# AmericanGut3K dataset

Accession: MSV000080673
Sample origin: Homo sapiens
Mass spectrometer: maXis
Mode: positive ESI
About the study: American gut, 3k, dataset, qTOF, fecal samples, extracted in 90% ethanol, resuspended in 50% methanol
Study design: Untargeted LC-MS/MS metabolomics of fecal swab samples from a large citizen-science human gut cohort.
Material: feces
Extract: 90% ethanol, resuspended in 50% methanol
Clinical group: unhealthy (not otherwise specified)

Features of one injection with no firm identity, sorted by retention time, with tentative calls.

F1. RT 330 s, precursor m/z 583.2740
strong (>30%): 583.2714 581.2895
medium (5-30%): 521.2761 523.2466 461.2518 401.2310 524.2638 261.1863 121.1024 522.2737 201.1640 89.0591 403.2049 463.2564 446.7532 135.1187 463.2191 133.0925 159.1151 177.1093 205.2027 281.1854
Ion formula probably C27H44NaO12+. A better scan would help confirm this.

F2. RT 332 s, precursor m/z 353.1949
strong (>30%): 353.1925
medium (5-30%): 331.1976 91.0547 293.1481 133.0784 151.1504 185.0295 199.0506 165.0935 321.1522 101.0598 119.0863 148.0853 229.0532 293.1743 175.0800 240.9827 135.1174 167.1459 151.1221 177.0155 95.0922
Ion formula probably C17H30NaO6+. A better scan would help confirm this.

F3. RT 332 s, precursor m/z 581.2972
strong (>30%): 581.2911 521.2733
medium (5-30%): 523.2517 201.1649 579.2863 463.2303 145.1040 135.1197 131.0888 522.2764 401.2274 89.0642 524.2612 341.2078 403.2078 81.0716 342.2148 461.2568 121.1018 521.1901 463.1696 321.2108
Ion formula probably C30H45O11+. A better scan would help confirm this.

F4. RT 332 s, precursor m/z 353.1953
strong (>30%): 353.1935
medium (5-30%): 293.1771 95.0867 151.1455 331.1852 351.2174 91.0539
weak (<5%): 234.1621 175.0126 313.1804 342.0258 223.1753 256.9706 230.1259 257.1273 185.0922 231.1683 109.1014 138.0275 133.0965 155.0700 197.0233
Ion formula probably C17H30NaO6+. A better scan would help confirm this.

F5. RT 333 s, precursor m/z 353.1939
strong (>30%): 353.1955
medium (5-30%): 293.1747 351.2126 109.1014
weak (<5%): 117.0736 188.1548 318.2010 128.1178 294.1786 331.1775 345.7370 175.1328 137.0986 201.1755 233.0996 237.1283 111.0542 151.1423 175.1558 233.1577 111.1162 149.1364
By mass alone: 111.1162 C8H15+, 109.1014 C8H13+. No confident formula. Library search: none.

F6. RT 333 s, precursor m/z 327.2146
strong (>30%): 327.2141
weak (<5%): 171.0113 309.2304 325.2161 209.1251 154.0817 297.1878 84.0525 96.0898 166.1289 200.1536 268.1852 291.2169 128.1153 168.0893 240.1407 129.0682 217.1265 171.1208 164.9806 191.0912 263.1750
Composition C16H32NaO5+; not identified further. Another ion of the same compound would help confirm this.

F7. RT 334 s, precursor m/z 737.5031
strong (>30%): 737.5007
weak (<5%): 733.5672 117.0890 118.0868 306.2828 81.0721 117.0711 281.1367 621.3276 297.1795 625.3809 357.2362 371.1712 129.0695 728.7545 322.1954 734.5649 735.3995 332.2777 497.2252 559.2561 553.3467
Composition C36H74NaO13+; not identified further. Another ion of the same compound would help confirm this.

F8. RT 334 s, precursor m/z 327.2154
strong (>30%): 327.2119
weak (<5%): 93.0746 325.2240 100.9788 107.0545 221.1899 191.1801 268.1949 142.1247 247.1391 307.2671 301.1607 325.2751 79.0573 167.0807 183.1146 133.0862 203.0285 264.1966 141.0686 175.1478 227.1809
Ion formula probably C16H32NaO5+. Another ion of the same compound would help confirm this.

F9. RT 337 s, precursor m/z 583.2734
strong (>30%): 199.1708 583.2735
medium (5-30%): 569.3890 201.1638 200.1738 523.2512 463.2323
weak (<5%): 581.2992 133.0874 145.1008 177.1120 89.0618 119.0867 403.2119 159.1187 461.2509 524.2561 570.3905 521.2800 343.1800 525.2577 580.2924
Ion formula probably C27H44NaO12+. A better scan would help confirm this.

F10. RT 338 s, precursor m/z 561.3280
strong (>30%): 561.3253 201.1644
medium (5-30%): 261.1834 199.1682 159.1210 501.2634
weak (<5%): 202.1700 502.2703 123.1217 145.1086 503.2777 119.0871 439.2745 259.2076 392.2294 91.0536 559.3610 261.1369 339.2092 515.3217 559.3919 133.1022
Ion formula probably C26H50NaO11+. A better scan would help confirm this.
Annotated peaks: 91.0536 C7H7+; 199.1682 C12H23O2+; 201.1644 C15H21+; 501.2634 C23H42NaO10+ loss of C3H8O; 561.3253 precursor
Possible structures for C26H50O11 [M+Na]+ (probability): CCCCCCCCCC(=O)OCCOCCOCCOCCOCCOCCOCCOCC(=O)O, p=0.29; not listed, p=0.71

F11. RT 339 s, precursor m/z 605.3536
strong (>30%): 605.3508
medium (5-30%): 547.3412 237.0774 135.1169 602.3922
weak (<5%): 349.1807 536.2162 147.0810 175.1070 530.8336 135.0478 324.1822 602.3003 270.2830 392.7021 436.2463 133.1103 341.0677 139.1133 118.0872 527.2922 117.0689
Ion formula probably C28H54NaO12+. A better scan would help confirm this.

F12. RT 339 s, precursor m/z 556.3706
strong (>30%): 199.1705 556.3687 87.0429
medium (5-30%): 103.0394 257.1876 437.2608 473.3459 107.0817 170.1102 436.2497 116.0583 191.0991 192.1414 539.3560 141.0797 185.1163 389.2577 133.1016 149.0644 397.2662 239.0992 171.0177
Composition C26H54NO11+; not identified further. A better scan would help confirm this.

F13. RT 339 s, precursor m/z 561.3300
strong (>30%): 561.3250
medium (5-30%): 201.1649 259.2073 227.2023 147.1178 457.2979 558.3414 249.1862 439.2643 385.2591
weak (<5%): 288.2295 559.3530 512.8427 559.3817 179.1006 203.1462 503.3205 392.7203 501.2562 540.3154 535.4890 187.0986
No confident formula. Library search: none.

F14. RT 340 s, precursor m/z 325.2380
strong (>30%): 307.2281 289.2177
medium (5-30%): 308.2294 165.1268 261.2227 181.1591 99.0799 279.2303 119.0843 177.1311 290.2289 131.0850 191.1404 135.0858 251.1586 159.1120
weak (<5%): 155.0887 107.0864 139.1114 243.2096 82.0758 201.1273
Ion formula probably C19H33O4+. A better scan would help confirm this.

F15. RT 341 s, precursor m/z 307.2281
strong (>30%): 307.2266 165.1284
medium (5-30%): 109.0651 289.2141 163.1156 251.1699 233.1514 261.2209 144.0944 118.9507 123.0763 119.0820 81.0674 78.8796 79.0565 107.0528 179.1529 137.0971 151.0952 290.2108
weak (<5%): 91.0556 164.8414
Neutral losses: CH2O2 to 261.2209. By mass alone: 109.0651 C7H9O+. No confident formula. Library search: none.

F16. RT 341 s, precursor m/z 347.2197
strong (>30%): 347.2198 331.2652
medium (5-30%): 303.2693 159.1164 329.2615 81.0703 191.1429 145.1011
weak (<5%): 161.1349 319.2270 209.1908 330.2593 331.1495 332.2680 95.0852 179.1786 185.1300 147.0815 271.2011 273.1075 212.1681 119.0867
By mass alone: 159.1164 C12H15+, 145.1011 C11H13+, 95.0852 C7H11+, 81.0703 C6H9+. No confident formula. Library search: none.

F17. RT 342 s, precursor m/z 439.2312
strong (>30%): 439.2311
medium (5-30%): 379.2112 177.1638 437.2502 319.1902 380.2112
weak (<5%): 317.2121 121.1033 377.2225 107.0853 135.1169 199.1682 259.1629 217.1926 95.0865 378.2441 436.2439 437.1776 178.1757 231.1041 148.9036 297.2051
Composition C21H36NaO8+; not identified further. A better scan would help confirm this.
Annotated peaks: 107.0853 C8H11+; 135.1169 C10H15+; 177.1638 C13H21+; 199.1682 C12H23O2+; 297.2051 C17H29O4+ loss of C4H7NaO4; 317.2121 C20H29O3+ loss of CH7NaO5; 319.1902 C19H27O4+ loss of C2H9NaO4; 379.2112 C21H31O6+ loss of H5NaO2; 439.2311 precursor

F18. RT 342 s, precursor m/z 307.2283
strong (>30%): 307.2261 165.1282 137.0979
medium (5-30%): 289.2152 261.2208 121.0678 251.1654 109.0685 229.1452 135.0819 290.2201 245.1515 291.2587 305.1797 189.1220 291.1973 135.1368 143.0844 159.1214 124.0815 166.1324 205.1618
Ion formula probably C19H31O3+.

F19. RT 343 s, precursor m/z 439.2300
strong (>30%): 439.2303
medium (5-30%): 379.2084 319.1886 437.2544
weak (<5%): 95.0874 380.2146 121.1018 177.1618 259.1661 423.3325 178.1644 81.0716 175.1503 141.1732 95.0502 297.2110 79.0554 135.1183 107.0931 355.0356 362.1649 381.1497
Composition C21H36NaO8+; not identified further. A better scan would help confirm this.
Annotated peaks: 121.1018 C9H13+; 259.1661 C15H24NaO2+ loss of C6H12O6; 379.2084 C19H32NaO6+ loss of C2H4O2; 381.1497 C17H26NaO8+ loss of C4H10; 439.2303 precursor

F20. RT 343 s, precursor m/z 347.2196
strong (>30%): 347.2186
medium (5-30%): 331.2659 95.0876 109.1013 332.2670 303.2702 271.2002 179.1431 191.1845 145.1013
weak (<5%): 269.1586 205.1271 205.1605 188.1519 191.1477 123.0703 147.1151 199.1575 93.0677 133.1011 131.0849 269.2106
By mass alone: 145.1013 C11H13+, 131.0849 C10H11+, 109.1013 C8H13+. No confident formula. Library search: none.

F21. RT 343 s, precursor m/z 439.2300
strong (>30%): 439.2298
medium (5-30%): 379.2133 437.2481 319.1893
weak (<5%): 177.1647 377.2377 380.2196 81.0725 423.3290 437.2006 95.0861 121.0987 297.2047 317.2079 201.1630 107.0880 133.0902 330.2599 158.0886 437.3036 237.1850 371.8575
Ion formula probably C21H36NaO8+.

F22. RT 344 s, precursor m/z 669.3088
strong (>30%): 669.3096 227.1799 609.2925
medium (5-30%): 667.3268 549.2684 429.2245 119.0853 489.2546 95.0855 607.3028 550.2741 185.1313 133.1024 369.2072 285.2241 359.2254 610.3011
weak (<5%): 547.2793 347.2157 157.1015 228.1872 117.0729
Ion formula probably C31H50NaO14+.
Annotated peaks: 95.0855 C7H11+; 119.0853 C9H11+; 157.1015 C12H13+; 185.1313 C14H17+; 227.1799 C17H23+; 228.1872 C17H24+•; 429.2245 C23H34NaO6+; 489.2546 C20H41O13+ loss of C11H9NaO; 609.2925 C31H45O12+ loss of H5NaO2; 610.3011 C31H46O12+•; 669.3096 precursor
